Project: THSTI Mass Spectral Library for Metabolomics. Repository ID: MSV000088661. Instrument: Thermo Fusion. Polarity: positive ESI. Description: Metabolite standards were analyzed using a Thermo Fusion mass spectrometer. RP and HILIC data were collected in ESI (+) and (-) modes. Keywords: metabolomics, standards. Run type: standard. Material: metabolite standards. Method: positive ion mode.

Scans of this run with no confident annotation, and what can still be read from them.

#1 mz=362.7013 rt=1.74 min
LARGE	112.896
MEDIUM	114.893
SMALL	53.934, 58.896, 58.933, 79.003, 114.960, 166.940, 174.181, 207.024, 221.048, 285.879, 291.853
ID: Reads as inorganic or metal-containing ion. Estimated probability 0.65.

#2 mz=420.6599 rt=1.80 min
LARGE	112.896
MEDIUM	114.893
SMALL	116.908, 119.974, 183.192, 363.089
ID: Reads as inorganic or metal-containing ion. A better scan would help confirm this. Estimated probability 0.78.

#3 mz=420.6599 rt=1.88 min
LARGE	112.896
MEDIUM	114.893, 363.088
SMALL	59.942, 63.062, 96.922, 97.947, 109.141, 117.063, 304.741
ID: Reads as inorganic or metal-containing ion. A better scan would help confirm this. Estimated probability 0.78.
